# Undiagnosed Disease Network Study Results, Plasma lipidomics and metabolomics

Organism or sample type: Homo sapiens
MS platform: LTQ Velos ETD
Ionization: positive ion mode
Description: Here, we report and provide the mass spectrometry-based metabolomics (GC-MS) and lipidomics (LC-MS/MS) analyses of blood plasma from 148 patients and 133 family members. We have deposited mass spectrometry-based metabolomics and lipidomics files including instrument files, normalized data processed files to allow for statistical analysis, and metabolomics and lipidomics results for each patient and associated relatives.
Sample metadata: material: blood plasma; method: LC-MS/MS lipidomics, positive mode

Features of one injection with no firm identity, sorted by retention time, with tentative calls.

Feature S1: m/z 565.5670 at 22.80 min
strong (>30%): 282.2801 [C18H36NO+] 299.3068 [C18H39N2O+] 310.3115 [C20H40NO+] 327.3381 [C20H43N2O+]
medium (5-30%): 281.2964 [C18H37N2+] 283.2832 309.3276 [C20H41N2+] 311.3151
What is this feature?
Likely N-[2-(hexadecanoylamino)ethyl]octadecanamide, CCCCCCCCCCCCCCCCCC(=O)NCCNC(=O)CCCCCCCCCCCCCCC or a close isomer (C36H72N2O2, [M+H]+).
Structure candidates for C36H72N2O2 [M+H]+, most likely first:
- N-[2-(hexadecanoylamino)ethyl]octadecanamide, CCCCCCCCCCCCCCCCCC(=O)NCCNC(=O)CCCCCCCCCCCCCCC 73%
- something else 27%

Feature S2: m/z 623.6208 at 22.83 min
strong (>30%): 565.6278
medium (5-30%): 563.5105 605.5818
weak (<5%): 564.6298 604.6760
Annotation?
Likely inorganic or metal-containing ion.

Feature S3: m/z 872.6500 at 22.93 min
strong (>30%): 689.5853 813.5793 [C47H83NaO7P+ (C3H9N lost)]
medium (5-30%): 146.9822 [C2H5NaO4P+] 667.6040 872.6533 [C50H92NNaO7P+ precursor]
What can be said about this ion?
C50H92NNaO7P+; most likely C50H92NO7P as [M+Na]+. No structure assigned.

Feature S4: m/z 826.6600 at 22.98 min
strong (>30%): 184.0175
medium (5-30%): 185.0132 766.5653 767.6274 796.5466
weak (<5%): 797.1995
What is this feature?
Tentative composition C48H91NO7P+. What was isolated is the M+2 isotope of that ion.

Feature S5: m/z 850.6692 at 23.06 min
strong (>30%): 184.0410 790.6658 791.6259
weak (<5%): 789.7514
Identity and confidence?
The ion is C50H93NO7P+. This scan alone may not settle the call.

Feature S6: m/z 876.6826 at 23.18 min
strong (>30%): 184.0764 [C12H10NO+]
medium (5-30%): 693.7369 816.7971 817.7375
Which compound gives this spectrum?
Probably PC O-44:6, C52H94NO7P, as [M+H]+.

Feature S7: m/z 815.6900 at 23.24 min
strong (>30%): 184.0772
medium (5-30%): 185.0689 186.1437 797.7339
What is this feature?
Tentatively the lipid SM 42:2;O2 (C47H93N2O6P, [M+H]+). What was isolated is the M+2 isotope of that ion.

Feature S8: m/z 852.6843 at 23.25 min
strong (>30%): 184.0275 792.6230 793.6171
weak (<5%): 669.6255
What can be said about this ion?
Tentative composition C50H95NO7P+. This scan alone may not settle the call.

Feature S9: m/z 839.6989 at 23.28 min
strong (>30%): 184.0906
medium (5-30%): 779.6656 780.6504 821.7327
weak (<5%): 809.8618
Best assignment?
Tentative composition C49H96N2O6P+. This scan alone may not settle the call. Some main peaks are unassigned, so the spectrum may be mixed.

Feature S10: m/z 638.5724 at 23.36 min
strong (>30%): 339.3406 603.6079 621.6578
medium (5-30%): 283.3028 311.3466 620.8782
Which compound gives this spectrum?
Tentative composition C39H76NO5+. This scan alone may not settle the call. Some main peaks are unassigned, so the spectrum may be mixed.

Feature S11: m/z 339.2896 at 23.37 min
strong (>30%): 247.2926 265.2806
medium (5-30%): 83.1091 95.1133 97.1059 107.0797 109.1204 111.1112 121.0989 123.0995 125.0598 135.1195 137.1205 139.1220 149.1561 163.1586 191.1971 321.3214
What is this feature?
The ion is C21H39O3+. This scan alone may not settle the call.

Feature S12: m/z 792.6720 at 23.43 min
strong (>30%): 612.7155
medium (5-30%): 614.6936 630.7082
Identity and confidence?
The ion is C48H90NO7+. This scan alone may not settle the call. Some main peaks are unassigned, so the spectrum may be mixed.

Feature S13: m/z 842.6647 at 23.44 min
strong (>30%): 184.0236 [C7H6NO5+]
medium (5-30%): 812.3815 842.6601 [C48H93NO8P+ precursor]
weak (<5%): 813.5468
What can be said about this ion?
C48H93NO8P+; most likely C48H92NO8P as [M+H]+. No structure assigned. Class: Glycerophospholipids. This scan alone may not settle the call.

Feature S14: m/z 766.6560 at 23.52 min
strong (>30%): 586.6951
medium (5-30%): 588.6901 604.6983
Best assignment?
The ion is C46H88NO7+. This scan alone may not settle the call. Some main peaks are unassigned, so the spectrum may be mixed.

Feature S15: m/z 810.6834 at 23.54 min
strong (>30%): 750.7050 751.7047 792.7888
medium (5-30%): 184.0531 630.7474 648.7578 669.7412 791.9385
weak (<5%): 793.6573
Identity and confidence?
Tentative composition C48H92NO8+. This scan alone may not settle the call. Some main peaks are unassigned, so the spectrum may be mixed.

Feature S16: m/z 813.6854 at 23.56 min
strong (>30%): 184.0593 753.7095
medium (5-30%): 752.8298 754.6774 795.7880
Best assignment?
Tentative composition C47H94N2O6P+. This scan alone may not settle the call.

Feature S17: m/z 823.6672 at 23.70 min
strong (>30%): 640.6025 641.6059 764.5959 [C43H84NNaO6P+ (C3H9N lost)]
medium (5-30%): 146.9823 [C2H5NaO4P+] 765.5983
Annotation?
C46H93N2NaO6P+; most likely C46H93N2O6P as [M+Na]+. No structure assigned.

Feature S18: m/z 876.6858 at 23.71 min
strong (>30%): 184.0603 [C8H10NO4+]
medium (5-30%): 526.3981 590.5540 [C38H72NO3+] 816.7799
Annotation?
Probably PC O-44:6, C52H94NO7P, as [M+H]+. This scan alone may not settle the call.

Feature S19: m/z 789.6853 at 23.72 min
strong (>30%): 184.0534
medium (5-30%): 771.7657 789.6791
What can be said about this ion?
Tentatively the lipid PE-Cer 43:0;O2 (C45H93N2O6P, [M+H]+). This scan alone may not settle the call.

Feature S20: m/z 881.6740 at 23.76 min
strong (>30%): 184.0741 [C5H15NO4P+] 279.1477 [C11H24N2O4P+]
medium (5-30%): 104.1072 [C5H14NO+] 166.0634 [C5H13NO3P+] 220.0742 [C8H15NO4P+]
weak (<5%): 96.0809 [C6H10N+] 280.1508
Annotation?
C50H94N2O8P+; most likely C50H90NO8P as [M+NH4]+. No structure assigned. This scan alone may not settle the call.

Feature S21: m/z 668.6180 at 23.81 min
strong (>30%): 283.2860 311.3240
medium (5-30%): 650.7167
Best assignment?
The ion is C41H82NO5+. This scan alone may not settle the call.

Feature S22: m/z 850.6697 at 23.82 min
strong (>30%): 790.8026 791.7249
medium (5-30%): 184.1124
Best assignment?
Tentative composition C50H93NO7P+. This scan alone may not settle the call. Some main peaks are unassigned, so the spectrum may be mixed.

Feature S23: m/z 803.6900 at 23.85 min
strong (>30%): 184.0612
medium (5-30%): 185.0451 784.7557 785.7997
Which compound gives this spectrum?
Tentative composition C46H94N2O6P+. What was isolated is the M+2 isotope of that ion.

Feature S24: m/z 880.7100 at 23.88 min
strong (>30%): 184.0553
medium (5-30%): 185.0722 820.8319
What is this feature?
Tentative composition C52H97NO7P+. What was isolated is the M+2 isotope of that ion.

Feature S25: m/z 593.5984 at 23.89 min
strong (>30%): 310.3114 [C20H40NO+] 327.3379 [C20H43N2O+]
medium (5-30%): 309.3277 [C20H41N2+] 311.3148 328.3413
What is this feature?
Likely CCCCCCCCCCCCCCCCCC(=O)NCCNC(=O)CCCCCCCCCCCCCCCCC or a close isomer (C38H76N2O2, [M+H]+).
Structure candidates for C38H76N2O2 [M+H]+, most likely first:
- CCCCCCCCCCCCCCCCCC(=O)NCCNC(=O)CCCCCCCCCCCCCCCCC 75%
- something else 25%
